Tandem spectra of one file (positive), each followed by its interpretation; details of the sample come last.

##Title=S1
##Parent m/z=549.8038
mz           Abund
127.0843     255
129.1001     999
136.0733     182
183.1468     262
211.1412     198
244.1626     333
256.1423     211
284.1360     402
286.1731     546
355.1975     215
Unknown. Retention time: 182 s.

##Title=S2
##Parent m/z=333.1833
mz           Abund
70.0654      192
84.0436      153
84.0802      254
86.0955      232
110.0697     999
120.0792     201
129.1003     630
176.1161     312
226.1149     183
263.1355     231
Small ions: 86.0955 C5H12N+, 84.0802 C5H10N+, 70.0654 C4H8N+. Possible markers: 86.0955 (leucine or isoleucine immonium), 84.0802 (lysine or pipecolate immonium), 70.0654 (proline immonium). Retention time: 182 s.

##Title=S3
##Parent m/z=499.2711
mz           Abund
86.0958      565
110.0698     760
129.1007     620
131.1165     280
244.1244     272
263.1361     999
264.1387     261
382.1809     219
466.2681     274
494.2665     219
Small ions: 86.0958 C5H12N+. Possible markers: 86.0958 (leucine or isoleucine immonium). Retention time: 182 s.

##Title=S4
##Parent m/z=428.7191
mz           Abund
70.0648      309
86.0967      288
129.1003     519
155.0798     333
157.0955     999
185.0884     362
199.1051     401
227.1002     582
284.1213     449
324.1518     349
Small ions: 86.0967 C5H12N+, 70.0648 C4H8N+. Possible markers: 86.0967 (leucine or isoleucine immonium), 70.0648 (proline immonium). Retention time: 183 s.

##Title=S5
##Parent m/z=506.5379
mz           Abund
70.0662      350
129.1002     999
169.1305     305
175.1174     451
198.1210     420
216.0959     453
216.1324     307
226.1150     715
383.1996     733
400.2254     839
Small ions: 70.0662 C4H8N+. Possible markers: 70.0662 (proline immonium). Retention time: 183 s.

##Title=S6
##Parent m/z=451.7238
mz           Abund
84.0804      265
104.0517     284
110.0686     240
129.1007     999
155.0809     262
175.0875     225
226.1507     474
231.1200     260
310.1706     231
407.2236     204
Small ions: 84.0804 C5H10N+. Possible markers: 84.0804 (lysine or pipecolate immonium). Retention time: 184 s.

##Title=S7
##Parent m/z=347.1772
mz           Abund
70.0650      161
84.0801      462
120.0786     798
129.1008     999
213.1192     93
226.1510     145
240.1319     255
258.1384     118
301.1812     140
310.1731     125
Small ions: 84.0801 C5H10N+, 70.0650 C4H8N+. Possible markers: 84.0801 (lysine or pipecolate immonium), 70.0650 (proline immonium). Tentative formulas, best first: C19H27N2O2S+ 0.13. Retention time: 184 s.

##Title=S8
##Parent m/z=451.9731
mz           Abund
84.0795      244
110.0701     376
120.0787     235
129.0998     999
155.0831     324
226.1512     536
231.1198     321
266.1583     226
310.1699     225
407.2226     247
Small ions: 84.0795 C5H10N+. Possible markers: 84.0795 (lysine or pipecolate immonium). Retention time: 185 s.

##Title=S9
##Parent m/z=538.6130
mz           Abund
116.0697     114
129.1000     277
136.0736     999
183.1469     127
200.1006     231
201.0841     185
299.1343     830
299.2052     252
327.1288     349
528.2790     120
Small ions: 116.0697 C5H10NO2+. Retention time: 186 s.

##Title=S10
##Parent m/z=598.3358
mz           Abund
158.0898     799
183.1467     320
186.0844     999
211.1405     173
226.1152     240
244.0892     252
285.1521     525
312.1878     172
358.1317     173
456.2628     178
No confident match or formula. Retention time: 189 s.

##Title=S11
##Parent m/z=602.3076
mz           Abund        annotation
157.0951     372
158.0910     880          C6H12N3O2+
183.1477     408          C10H19N2O+
186.0854     971
200.1362     462
216.0950     480
228.1298     255          C5H18N5O5+
244.0888     999
285.1510     367
358.1313     698
Tentatively CC(C)CC(NC(=O)C(CC(C)C)NC(=O)C(CC(N)=O)NC(=O)C(CCC(=O)O)NC(=O)C(N)CC(N)=O)C(=O)O or a related isomer (C25H43N7O10, [M+H]+). This scan alone may not settle the call. Confidence 0.51. Retention time: 189 s.
Ranked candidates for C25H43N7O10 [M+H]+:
0.16 CC(C)CC(NC(=O)C(CC(C)C)NC(=O)C(CC(N)=O)NC(=O)C(CCC(=O)O)NC(=O)C(N)CC(N)=O)C(=O)O
0.84 something else

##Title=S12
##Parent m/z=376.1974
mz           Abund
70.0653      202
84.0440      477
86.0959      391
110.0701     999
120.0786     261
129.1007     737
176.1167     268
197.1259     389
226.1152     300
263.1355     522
Small ions: 86.0959 C5H12N+, 70.0653 C4H8N+. Possible markers: 86.0959 (leucine or isoleucine immonium), 70.0653 (proline immonium). Retention time: 190 s.

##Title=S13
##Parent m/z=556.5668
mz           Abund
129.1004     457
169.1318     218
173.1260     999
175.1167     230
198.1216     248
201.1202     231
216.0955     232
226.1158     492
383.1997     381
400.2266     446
No annotation. Retention time: 191 s.

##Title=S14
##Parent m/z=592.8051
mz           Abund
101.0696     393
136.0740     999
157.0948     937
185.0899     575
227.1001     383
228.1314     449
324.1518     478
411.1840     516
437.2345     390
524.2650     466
Small ions: 101.0696 C4H9N2O+. Retention time: 191 s.

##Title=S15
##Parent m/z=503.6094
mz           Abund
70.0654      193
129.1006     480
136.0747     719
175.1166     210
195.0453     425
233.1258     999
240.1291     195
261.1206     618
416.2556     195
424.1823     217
Small ions: 70.0654 C4H8N+. Possible markers: 70.0654 (proline immonium). Retention time: 192 s.

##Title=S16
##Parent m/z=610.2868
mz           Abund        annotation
86.0958      599          C5H12N+
102.0530     345
136.0744     934
171.1117     841
187.0685     312
197.0599     598          C13H9O2+
215.1371     360
227.1115     327
300.1533     999
430.1509     666          C22H24NO8+
Tentatively CC(C)C(NC(=O)C1CCCN1)C(=O)NC(CCC(=O)O)C(=O)N1CCCC1C(=O)NC(Cc1ccccc1)C(=O)O or a related isomer (C29H41N5O8, [M+Na]+). This ion alone may not settle the call. Confidence 0.57. Retention time: 194 s.

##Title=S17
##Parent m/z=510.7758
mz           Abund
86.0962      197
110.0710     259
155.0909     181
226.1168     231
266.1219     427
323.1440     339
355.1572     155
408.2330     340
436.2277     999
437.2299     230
Small ions: 86.0962 C5H12N+. Possible markers: 86.0962 (leucine or isoleucine immonium). Retention time: 195 s.

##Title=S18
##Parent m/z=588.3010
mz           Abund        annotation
70.0658      115          C4H8N+
166.0853     293          C9H12NO2+
169.1324     953          C9H17N2O+
181.0959     189          C9H13N2O2+
197.1271     718          C10H17N2O2+
209.0906     246          C10H13N2O3+
263.1375     999          C14H19N2O3+
264.1408     156
326.1693     571
588.3003     206          C29H42N5O8+ precursor
[M+H]+ of C29H41N5O8; probably CC(C)C(NC(=O)C1CCCN1)C(=O)NC(CCC(=O)O)C(=O)N1CCCC1C(=O)NC(Cc1ccccc1)C(=O)O or a near isomer. Likely class: Polypeptides. Confidence 0.80. Retention time: 197 s.
Ranked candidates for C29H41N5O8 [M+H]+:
0.80 CC(C)C(NC(=O)C1CCCN1)C(=O)NC(CCC(=O)O)C(=O)N1CCCC1C(=O)NC(Cc1ccccc1)C(=O)O
0.20 something else

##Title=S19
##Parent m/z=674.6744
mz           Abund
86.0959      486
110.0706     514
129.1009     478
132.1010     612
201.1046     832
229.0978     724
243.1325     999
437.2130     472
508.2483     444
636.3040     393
Small ions: 86.0959 C5H12N+. Possible markers: 86.0959 (leucine or isoleucine immonium). Retention time: 197 s.

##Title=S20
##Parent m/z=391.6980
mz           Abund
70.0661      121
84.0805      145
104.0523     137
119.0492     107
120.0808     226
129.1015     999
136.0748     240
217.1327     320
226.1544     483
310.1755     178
Small ions: 84.0805 C5H10N+, 70.0661 C4H8N+. Retention time: 198 s.

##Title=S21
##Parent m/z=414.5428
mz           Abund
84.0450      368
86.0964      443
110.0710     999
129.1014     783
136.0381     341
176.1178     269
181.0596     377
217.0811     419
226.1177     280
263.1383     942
Small ions: 86.0964 C5H12N+, 84.0450 C4H6NO+. Possible markers: 86.0964 (leucine or isoleucine immonium), 84.0450 (glutamate or glutamine fragment). Retention time: 198 s.

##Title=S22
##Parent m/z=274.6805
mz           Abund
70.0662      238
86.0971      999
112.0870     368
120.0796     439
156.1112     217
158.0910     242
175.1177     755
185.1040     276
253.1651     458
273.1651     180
Small ions: 70.0662 C4H8N+. Possible markers: 70.0662 (proline immonium). Retention time: 199 s.

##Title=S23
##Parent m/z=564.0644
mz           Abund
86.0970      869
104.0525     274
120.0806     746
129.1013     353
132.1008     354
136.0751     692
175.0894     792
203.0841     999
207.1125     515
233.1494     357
Small ions: 86.0970 C5H12N+. Possible markers: 86.0970 (leucine or isoleucine immonium). Retention time: 200 s.

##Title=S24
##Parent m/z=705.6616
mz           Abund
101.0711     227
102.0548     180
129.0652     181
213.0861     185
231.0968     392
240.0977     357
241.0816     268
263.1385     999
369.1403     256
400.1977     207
Small ions: 102.0548 C4H8NO2+, 101.0711 C4H9N2O+. Retention time: 200 s.

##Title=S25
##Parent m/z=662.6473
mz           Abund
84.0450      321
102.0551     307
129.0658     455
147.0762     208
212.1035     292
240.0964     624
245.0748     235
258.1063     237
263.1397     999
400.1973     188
Small ions: 102.0551 C4H8NO2+, 84.0450 C4H6NO+. Possible markers: 84.0450 (glutamate or glutamine fragment). Retention time: 201 s.

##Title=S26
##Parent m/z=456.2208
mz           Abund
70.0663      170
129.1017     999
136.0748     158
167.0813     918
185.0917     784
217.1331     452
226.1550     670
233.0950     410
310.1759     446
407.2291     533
Small ions: 70.0663 C4H8N+. Possible markers: 70.0663 (proline immonium). Retention time: 202 s.

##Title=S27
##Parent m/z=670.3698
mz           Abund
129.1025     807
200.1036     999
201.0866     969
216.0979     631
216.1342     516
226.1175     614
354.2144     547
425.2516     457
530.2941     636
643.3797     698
Not annotated. Retention time: 202 s.

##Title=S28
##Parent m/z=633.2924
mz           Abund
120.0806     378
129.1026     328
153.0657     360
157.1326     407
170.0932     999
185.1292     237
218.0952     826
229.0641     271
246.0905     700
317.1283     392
Not annotated. Retention time: 203 s.

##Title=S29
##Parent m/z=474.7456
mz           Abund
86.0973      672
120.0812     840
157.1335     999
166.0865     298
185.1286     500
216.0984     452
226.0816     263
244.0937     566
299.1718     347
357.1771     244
Small ions: 86.0973 C5H12N+. Possible markers: 86.0973 (leucine or isoleucine immonium). Retention time: 205 s.

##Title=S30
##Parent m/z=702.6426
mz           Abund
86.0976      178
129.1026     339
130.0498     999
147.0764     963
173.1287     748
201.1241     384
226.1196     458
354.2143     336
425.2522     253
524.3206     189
Small ions: 86.0976 C5H12N+. Possible markers: 86.0976 (leucine or isoleucine immonium). Retention time: 205 s.

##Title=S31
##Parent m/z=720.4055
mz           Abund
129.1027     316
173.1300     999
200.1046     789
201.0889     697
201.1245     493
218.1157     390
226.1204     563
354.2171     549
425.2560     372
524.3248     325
No annotation. Retention time: 207 s.

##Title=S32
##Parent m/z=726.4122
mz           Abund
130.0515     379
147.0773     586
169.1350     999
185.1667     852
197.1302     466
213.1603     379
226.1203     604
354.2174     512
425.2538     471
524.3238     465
Small ions: 169.1350 C9H17N2O+. Retention time: 207 s.

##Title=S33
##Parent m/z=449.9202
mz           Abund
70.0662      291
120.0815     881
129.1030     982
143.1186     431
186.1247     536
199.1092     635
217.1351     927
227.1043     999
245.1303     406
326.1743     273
Small ions: 70.0662 C4H8N+. Possible markers: 70.0662 (proline immonium). Retention time: 208 s.

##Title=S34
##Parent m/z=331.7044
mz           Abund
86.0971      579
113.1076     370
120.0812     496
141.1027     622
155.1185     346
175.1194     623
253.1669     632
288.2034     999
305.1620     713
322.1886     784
Small ions: 113.1076 C6H13N2+, 86.0971 C5H12N+. Possible markers: 86.0971 (leucine or isoleucine immonium). Retention time: 210 s.

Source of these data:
Organism: Mus musculus
Acquired on: impact
This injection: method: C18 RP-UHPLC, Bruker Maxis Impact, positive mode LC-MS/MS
